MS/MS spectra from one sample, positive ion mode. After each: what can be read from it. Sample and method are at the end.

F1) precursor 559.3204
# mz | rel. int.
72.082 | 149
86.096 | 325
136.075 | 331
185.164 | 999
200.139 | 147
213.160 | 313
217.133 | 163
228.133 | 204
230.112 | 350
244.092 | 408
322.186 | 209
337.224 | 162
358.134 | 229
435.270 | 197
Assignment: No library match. No confident formula. By mass alone: 86.096 C5H12N+, 72.082 C4H10N+. RT = 4.3 min

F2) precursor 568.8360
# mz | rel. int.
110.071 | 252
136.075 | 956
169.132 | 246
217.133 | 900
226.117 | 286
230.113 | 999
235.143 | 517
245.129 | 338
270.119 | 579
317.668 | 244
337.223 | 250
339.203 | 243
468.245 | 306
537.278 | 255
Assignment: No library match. No confident formula. RT = 3.9 min

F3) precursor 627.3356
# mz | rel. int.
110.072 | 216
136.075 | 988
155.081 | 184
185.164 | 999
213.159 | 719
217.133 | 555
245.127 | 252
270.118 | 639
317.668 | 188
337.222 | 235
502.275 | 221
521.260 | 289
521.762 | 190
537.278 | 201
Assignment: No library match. No confident formula. RT = 4.2 min

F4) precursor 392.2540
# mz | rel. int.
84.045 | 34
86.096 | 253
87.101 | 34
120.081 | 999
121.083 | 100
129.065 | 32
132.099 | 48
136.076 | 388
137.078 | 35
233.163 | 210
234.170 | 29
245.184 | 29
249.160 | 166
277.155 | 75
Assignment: Assigned ions: 277.155 C15H21N2O3+, 249.160 C14H21N2O2+, 233.163 C14H21N2O+, 136.076 C8H10NO+, 120.081 C8H10N+, 86.096 C5H12N+. [M+H]+ of C21H33N3O4; a weak lead is Phe-Leu-Ile, CCC(C)C(NC(=O)C(CC(C)C)NC(=O)C(N)Cc1ccccc1)C(=O)O or something close to it. Class: Polypeptides. RT = 4.3 min

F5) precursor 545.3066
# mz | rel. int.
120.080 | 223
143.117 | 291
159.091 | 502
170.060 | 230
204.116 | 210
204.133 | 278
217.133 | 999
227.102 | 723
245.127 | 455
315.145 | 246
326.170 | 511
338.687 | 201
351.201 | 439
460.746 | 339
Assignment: C27H41N6O6+; most likely C27H40N6O6 as [M+H]+. No structure assigned. This scan alone may not settle the call. RT = 4.2 min.
Candidates for C27H40N6O6 [M+H]+, with the chance of each: CC(C)CC(NC(=O)C(NC(=O)C(CCC(N)=O)NC(=O)C(N)Cc1c[nH]c2ccccc12)C(C)C)C(=O)O (in silico) 0.09 | CCC(C)C(NC(=O)C(NC(=O)C(CCC(N)=O)NC(=O)C(N)Cc1c[nH]c2ccccc12)C(C)C)C(=O)O (in silico) 0.05 | other 0.86

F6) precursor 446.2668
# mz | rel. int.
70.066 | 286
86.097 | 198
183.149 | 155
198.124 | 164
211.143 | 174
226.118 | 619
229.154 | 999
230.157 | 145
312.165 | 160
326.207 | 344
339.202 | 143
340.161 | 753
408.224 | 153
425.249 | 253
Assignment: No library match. No confident formula. By mass alone: 86.097 C5H12N+. RT = 4.2 min

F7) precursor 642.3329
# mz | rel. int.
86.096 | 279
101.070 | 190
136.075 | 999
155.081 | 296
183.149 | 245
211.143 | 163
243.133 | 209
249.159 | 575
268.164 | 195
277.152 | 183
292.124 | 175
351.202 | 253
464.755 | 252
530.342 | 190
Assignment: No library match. No confident formula. By mass alone: 101.070 C4H9N2O+, 86.096 C5H12N+. RT = 4.3 min

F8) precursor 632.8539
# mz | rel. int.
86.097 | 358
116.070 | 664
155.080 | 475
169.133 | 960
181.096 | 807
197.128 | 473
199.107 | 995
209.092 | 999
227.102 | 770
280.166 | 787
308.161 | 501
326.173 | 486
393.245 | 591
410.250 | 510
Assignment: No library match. No confident formula. By mass alone: 116.070 C5H10NO2+. RT = 4.2 min

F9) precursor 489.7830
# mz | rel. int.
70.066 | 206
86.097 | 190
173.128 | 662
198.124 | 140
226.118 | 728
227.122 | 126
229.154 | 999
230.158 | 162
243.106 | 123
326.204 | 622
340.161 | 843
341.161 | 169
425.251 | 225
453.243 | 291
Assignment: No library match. No confident formula. By mass alone: 86.097 C5H12N+, 70.066 C4H8N+. RT = 4.2 min

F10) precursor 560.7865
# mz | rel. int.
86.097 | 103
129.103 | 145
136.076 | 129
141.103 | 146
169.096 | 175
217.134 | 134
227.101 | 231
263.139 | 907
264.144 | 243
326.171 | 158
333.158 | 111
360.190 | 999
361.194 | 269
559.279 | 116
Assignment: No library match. No confident formula. By mass alone: 136.076 C8H10NO+, 129.103 C6H13N2O+, 86.097 C5H12N+. RT = 4.1 min

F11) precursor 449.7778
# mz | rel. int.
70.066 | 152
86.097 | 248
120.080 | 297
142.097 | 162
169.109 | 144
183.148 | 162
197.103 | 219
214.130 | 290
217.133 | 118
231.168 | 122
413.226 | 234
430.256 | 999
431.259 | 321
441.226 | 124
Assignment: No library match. No confident formula. By mass alone: 120.080 C8H10N+, 86.097 C5H12N+. RT = 4.4 min

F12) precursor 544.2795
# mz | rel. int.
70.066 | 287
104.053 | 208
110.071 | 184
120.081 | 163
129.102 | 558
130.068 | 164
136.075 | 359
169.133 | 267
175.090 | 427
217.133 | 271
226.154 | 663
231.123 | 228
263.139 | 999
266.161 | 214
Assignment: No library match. No confident formula. By mass alone: 120.081 C8H10N+, 110.071 C5H8N3+. RT = 3.9 min

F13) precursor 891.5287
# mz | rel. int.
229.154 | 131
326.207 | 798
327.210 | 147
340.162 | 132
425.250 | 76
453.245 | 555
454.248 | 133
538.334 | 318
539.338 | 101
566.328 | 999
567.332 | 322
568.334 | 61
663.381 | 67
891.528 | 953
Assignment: [M+H]+ of C42H70N10O11; a weak lead is CCC(C)C(NC(=O)C(CC(N)=O)NC(=O)C(CCC(N)=O)NC(=O)C1CCCN1C(=O)C(N)CC(C)C)C(=O)N1CCCC1C(=O)N1CCCC1C(=O)NC(CC(C)C)C(=O)O or something close to it. RT = 4.2 min.
Candidates for C42H70N10O11 [M+H]+, with the chance of each: CCC(C)C(NC(=O)C(CC(N)=O)NC(=O)C(CCC(N)=O)NC(=O)C1CCCN1C(=O)C(N)CC(C)C)C(=O)N1CCCC1C(=O)N1CCCC1C(=O)NC(CC(C)C)C(=O)O 0.13 | other 0.87

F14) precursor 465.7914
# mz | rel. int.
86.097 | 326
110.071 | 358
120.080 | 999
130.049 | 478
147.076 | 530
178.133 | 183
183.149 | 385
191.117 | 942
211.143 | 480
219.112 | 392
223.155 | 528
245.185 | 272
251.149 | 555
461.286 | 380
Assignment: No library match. No confident formula. By mass alone: 147.076 C5H11N2O3+, 130.049 C5H8NO3+, 120.080 C8H10N+, 110.071 C5H8N3+, 86.097 C5H12N+. RT = 4.4 min

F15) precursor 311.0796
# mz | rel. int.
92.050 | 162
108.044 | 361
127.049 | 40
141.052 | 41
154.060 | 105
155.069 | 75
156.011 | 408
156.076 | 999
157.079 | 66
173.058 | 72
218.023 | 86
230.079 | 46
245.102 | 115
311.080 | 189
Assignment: Peaks explained: 156.076 C6H10N3O2+, 156.011 C6H6NO2S+. [M+H]+ of C12H14N4O4S, probably Sulfadimethoxine, COc1cc(NS(=O)(=O)c2ccc(N)cc2)nc(OC)n1. Class: Benzene and substituted derivatives. RT = 4.4 min.
Candidates for C12H14N4O4S [M+H]+, with the chance of each: Sulfadimethoxine, COc1cc(NS(=O)(=O)c2ccc(N)cc2)nc(OC)n1 0.79 | sulphamoprine, COc1cc(OC)nc(NS(=O)(=O)c2ccc(N)cc2)n1 0.09 | Sulfadoxine, COc1ncnc(NS(=O)(=O)c2ccc(N)cc2)c1OC 0.05 | other 0.07

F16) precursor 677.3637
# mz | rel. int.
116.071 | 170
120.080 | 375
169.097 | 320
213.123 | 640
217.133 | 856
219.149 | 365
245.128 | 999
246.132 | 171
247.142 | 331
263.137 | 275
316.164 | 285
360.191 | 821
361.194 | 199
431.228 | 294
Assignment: Assigned ions: 360.191 C19H26N3O4+, 245.128 C14H17N2O2+, 219.149 C13H19N2O+, 217.133 C13H17N2O+, 213.123 C10H17N2O3+, 120.080 C8H10N+. Likely CC(NC(=O)C(NC(=O)C(N)Cc1ccccc1)C(C)C)C(=O)N1CCCC1C(=O)NC(Cc1ccccc1)C(=O)N1CCCC1C(=O)O or a close isomer (C36H48N6O7, [M+H]+). Class: Polypeptides. RT = 4.4 min.
Candidates for C36H48N6O7 [M+H]+, with the chance of each: CC(NC(=O)C(NC(=O)C(N)Cc1ccccc1)C(C)C)C(=O)N1CCCC1C(=O)NC(Cc1ccccc1)C(=O)N1CCCC1C(=O)O 0.75 | other 0.25

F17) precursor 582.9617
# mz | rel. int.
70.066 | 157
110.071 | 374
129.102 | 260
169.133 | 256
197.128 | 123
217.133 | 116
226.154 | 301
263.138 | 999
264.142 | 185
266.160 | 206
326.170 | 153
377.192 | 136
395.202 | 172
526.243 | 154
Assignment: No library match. No confident formula. By mass alone: 70.066 C4H8N+. RT = 4.1 min

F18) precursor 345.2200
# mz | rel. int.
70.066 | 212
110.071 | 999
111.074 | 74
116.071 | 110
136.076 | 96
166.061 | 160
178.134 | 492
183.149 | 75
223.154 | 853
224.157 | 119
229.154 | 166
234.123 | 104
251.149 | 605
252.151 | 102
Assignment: Reads as magnesium adduct ion (MgC13H34N2O5Na+). RT = 4.2 min

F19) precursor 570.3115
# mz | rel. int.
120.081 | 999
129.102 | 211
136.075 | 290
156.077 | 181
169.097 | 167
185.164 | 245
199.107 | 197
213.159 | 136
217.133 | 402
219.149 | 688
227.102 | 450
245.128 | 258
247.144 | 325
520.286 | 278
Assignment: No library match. No confident formula. By mass alone: 129.102 C6H13N2O+, 120.081 C8H10N+. RT = 4.3 min

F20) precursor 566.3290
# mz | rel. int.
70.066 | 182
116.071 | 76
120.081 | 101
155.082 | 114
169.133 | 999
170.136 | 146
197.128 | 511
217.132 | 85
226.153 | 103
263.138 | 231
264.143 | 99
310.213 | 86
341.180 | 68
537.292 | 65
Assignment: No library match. No confident formula. By mass alone: 120.081 C8H10N+, 116.071 C5H10NO2+, 70.066 C4H8N+. RT = 4.2 min

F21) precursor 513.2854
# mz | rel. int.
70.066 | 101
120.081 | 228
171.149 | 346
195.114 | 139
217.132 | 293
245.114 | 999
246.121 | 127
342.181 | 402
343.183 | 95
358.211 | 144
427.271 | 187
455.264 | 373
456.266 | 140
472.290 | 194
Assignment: Tentative composition C26H37N6O5+. This spectrum alone may not be enough to confirm it. RT = 4.3 min.
Candidates for C26H36N6O5 [M+H]+, with the chance of each: Angiotensin I/II (5-8), CCC(C)C(N)C(=O)NC(Cc1cnc[nH]1)C(=O)N1CCCC1C(=O)NC(Cc1ccccc1)C(=O)O 0.29 | CC(C)CC(N)C(=O)NC(Cc1cnc[nH]1)C(=O)N1CCCC1C(=O)NC(Cc1ccccc1)C(=O)O (in silico) 0.03 | other 0.68

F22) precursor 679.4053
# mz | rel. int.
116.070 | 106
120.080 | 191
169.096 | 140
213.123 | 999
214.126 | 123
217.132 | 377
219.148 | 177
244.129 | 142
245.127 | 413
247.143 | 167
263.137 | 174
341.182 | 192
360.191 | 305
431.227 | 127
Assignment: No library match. No confident formula. By mass alone: 120.080 C8H10N+, 116.070 C5H10NO2+. RT = 4.4 min

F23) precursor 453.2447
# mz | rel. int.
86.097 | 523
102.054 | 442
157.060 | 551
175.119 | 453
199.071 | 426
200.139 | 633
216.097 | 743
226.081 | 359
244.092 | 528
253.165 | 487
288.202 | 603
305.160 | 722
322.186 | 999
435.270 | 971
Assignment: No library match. No confident formula. By mass alone: 157.060 C6H9N2O3+, 102.054 C4H8NO2+, 86.097 C5H12N+. RT = 4.0 min

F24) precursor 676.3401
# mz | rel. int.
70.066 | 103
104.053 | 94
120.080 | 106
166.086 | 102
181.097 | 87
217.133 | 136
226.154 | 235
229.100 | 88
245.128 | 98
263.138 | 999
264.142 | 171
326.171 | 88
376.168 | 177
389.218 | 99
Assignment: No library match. No confident formula. By mass alone: 120.080 C8H10N+. RT = 4.4 min

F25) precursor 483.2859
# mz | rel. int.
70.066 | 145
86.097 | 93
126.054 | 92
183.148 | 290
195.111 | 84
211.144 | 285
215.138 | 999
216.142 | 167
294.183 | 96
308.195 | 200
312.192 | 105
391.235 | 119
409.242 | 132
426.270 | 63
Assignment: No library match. No confident formula. By mass alone: 86.097 C5H12N+, 70.066 C4H8N+. RT = 4.0 min

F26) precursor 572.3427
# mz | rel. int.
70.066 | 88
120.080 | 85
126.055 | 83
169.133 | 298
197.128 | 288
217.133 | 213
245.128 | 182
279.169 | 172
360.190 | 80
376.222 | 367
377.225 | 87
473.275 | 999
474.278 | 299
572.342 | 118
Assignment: Peaks explained: 473.275 C25H37N4O5+, 376.222 C20H30N3O4+, 169.133 C9H17N2O+. [M+H]+ of C30H45N5O6; a weak lead is CC(C)CC(NC(=O)C(Cc1ccccc1)NC(=O)C1CCCN1C(=O)C1CCCN1C(=O)C(N)C(C)C)C(=O)O or something close to it. Class: Polypeptides. RT = 4.3 min.
Candidates for C30H45N5O6 [M+H]+, with the chance of each: CC(C)CC(NC(=O)C(Cc1ccccc1)NC(=O)C1CCCN1C(=O)C1CCCN1C(=O)C(N)C(C)C)C(=O)O 0.55 | CCC(C)C(NC(=O)C(Cc1ccccc1)NC(=O)C1CCCN1C(=O)C1CCCN1C(=O)C(N)C(C)C)C(=O)O (in silico) 0.05 | other 0.40

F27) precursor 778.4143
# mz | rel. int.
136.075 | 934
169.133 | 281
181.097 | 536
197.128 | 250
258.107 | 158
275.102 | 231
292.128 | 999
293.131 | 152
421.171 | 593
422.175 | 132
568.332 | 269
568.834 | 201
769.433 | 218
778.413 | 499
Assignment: [M+H]+ of C40H55N7O9; a weak lead is CCC(C)C(N)C(=O)NC(C(=O)NC(Cc1ccc(O)cc1)C(=O)N1CCCC1C(=O)NC(Cc1c[nH]c2ccccc12)C(=O)NC(C(=O)O)C(C)O)C(C)C or something close to it. Class: Polypeptides. This scan alone may not settle the call. RT = 4.3 min.
Candidates for C40H55N7O9 [M+H]+, with the chance of each: CCC(C)C(N)C(=O)NC(C(=O)NC(Cc1ccc(O)cc1)C(=O)N1CCCC1C(=O)NC(Cc1c[nH]c2ccccc12)C(=O)NC(C(=O)O)C(C)O)C(C)C 0.19 | other 0.81

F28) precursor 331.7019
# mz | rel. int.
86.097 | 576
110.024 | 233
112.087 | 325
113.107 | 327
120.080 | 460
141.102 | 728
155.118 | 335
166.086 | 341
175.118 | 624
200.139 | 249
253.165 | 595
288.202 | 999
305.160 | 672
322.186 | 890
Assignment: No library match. No confident formula. By mass alone: 120.080 C8H10N+, 113.107 C6H13N2+, 112.087 C5H10N3+, 110.024 C5H4NO2+, 86.097 C5H12N+. RT = 3.9 min

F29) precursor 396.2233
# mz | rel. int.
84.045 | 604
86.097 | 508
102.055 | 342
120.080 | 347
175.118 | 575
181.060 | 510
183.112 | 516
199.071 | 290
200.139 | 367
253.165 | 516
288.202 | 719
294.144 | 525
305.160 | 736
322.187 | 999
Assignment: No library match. No confident formula. Precursor loses C3H9NO2 to 305.160. By mass alone: 120.080 C8H10N+, 102.055 C4H8NO2+, 86.097 C5H12N+, 84.045 C4H6NO+. RT = 4.0 min

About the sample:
Source given for the study: food metagenome
Mass spectrometer: maXis
Study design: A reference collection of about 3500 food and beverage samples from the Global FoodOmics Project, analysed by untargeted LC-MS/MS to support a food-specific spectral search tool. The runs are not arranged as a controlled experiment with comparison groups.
Extract: ethanol
Material: food and beverage
Method: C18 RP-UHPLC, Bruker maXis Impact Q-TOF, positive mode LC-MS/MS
Dataset: Global Foodomics dataset 3500
